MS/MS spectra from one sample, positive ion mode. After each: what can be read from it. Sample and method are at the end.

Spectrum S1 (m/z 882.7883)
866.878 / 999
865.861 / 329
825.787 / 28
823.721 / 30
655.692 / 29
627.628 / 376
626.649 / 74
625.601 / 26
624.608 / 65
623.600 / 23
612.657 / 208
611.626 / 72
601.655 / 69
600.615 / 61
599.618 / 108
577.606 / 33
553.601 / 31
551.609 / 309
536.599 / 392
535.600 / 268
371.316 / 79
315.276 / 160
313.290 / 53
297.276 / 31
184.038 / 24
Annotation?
Ion formula probably C57H104NO5+. This scan alone may not settle the call. Retention 71.1 min.

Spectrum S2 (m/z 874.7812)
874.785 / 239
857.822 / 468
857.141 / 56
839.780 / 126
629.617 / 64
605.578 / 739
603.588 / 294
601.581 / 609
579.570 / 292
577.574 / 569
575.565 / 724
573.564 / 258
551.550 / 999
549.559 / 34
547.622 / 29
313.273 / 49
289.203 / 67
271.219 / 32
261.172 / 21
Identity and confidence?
Ion formula probably C55H104NO6+. This scan alone may not settle the call. Retention 71.1 min.

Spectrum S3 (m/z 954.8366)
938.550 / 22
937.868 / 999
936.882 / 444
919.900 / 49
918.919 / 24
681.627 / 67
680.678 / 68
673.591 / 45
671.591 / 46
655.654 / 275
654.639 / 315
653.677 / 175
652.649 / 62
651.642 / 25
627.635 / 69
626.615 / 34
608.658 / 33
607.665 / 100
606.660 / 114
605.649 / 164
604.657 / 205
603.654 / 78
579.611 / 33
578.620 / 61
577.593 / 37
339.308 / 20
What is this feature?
Ion formula probably C61H110NO6+. What was isolated is the M+2 isotope of that ion. Retention 71.1 min.

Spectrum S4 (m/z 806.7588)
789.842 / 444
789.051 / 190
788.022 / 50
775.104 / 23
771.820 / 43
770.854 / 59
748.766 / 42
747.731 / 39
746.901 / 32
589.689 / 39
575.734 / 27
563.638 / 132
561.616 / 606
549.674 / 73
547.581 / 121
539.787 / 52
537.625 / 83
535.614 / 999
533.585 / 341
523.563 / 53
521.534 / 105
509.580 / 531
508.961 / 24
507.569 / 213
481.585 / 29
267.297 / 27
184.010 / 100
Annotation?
Ion formula probably C51H100NO5+. This scan alone may not settle the call. Retention 71.1 min.

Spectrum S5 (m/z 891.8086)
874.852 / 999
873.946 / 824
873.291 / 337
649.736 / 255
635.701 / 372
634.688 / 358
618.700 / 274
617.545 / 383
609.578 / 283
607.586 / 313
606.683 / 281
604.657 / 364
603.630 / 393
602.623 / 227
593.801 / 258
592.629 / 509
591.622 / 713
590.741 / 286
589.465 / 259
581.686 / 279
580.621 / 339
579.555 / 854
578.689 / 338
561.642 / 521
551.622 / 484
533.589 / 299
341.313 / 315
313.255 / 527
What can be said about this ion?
Ion formula probably C55H107N2O6+. Another ion of the same compound would help confirm this. Retention 71.2 min.

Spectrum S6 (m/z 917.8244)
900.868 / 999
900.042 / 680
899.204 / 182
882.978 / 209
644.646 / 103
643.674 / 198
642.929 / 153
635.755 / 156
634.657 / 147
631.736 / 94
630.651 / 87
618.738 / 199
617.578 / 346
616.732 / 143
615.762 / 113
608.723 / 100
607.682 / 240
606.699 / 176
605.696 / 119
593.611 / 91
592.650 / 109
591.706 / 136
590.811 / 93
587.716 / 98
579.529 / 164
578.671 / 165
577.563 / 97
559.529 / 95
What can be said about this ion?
Ion formula probably C57H109N2O6+. This scan alone may not settle the call. Retention 71.2 min.

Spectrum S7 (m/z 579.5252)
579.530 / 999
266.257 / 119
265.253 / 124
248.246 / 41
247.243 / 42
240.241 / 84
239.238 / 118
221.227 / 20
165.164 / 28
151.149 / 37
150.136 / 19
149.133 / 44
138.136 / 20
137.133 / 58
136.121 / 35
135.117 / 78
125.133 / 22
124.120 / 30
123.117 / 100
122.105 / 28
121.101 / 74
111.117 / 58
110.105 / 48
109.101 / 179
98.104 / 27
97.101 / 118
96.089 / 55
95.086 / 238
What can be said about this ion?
Small ions: 165.164 C12H21+, 151.149 C11H19+, 149.133 C11H17+, 137.133 C10H17+, 135.117 C10H15+, 125.133 C9H17+, 123.117 C9H15+, 121.101 C9H13+, 111.117 C8H15+, 109.101 C8H13+, 97.101 C7H13+, 95.086 C7H11+. No formula scored well. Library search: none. Retention 71.3 min.

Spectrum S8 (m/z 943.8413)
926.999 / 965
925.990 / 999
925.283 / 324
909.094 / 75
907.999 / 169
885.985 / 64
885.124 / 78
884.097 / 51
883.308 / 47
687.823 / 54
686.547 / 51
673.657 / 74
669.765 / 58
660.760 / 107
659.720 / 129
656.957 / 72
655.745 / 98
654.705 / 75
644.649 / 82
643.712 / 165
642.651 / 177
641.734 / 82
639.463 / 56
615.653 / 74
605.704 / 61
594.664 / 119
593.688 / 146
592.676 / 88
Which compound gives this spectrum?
Ion formula probably C59H111N2O6+. Another ion of the same compound would help confirm this. Retention 71.4 min.

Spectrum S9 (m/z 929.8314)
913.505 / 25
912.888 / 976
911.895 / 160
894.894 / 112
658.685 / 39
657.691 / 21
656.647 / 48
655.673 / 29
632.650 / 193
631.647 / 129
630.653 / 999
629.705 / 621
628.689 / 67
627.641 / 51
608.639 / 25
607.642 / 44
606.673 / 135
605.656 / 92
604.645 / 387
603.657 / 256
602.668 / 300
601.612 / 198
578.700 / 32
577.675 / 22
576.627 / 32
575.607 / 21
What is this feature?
Ion formula probably C59H110NO6+. What was isolated is the M+1 isotope of that ion. Retention 71.4 min.

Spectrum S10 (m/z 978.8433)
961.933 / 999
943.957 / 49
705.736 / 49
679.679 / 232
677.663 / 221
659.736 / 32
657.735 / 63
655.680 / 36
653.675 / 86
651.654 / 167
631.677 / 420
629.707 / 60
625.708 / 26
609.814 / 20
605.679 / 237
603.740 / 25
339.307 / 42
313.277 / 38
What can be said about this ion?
Ion formula probably C63H112NO6+. Retention 71.4 min.

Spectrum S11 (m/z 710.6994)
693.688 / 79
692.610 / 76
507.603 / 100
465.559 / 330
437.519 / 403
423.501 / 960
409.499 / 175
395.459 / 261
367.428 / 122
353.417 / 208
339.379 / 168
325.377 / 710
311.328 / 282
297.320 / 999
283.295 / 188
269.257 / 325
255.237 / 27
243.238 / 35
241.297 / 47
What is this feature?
Ion formula probably C45H92NO4+. This scan alone may not settle the call. Some main peaks are unassigned, so the spectrum may be mixed. Retention 71.5 min.

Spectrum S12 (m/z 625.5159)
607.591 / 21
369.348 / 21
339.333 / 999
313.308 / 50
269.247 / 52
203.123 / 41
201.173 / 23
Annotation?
The ion is C41H69O4+. This scan alone may not settle the call. Some main peaks are unassigned, so the spectrum may be mixed. Retention 71.5 min.

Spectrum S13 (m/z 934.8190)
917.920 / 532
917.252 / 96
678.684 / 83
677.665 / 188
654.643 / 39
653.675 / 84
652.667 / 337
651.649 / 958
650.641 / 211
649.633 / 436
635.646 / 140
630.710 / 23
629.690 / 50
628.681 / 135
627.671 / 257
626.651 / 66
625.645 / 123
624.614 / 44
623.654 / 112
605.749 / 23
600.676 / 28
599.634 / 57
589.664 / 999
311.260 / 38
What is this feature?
Ion formula probably C61H108NO5+. This scan alone may not settle the call. Retention 71.6 min.

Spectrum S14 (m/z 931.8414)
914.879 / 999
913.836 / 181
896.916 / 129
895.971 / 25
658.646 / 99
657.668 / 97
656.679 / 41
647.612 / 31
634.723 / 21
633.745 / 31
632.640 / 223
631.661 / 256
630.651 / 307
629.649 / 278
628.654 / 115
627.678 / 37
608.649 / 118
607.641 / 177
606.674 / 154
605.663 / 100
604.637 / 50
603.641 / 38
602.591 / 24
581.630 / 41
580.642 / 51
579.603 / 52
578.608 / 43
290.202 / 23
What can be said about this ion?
The ion is C58H111N2O6+. Another ion of the same compound would help confirm this. Retention 71.6 min.

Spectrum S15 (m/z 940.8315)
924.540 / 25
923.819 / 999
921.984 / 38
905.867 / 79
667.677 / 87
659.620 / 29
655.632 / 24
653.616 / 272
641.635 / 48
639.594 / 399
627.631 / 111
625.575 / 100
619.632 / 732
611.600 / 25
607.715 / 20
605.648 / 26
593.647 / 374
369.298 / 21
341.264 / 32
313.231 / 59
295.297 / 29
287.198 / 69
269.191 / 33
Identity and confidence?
Ion formula probably C60H110NO6+. Retention 71.7 min.

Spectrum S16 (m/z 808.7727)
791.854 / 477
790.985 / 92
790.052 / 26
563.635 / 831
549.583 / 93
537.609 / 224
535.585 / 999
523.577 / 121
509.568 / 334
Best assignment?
Ion formula probably C51H102NO5+. This scan alone may not settle the call. Retention 71.7 min.

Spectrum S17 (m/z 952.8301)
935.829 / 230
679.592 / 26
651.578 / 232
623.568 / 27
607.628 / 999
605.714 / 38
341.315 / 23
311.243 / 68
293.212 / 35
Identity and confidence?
Ion formula probably C61H110NO6+. Retention 71.7 min.
Peaks: m/z 935.829 C61H109NO5+•

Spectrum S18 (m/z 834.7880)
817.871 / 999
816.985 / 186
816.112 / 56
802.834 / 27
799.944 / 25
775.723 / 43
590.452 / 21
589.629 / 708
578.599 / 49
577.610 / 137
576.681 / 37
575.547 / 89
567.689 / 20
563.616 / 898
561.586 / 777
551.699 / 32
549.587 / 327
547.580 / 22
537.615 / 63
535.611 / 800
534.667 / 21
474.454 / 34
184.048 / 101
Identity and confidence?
Ion formula probably C53H104NO5+. Retention 71.7 min.

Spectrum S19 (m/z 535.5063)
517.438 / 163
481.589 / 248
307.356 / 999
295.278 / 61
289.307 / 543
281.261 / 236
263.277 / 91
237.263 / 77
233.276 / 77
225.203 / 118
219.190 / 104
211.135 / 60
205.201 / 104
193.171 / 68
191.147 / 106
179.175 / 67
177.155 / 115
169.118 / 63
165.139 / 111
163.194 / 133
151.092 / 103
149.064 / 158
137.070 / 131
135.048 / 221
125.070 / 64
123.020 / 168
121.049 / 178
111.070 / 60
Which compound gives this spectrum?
Small ions: 165.139 C10H17N2+. No formula scored well. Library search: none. Retention 71.7 min.

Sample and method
Species: Homo sapiens
Instrument: LTQ Orbitrap Velos
Run details: time: 12 hours; material: Calu-3 2B4 cells; treatment: mock infection; method: lipidomics, positive mode
Dataset: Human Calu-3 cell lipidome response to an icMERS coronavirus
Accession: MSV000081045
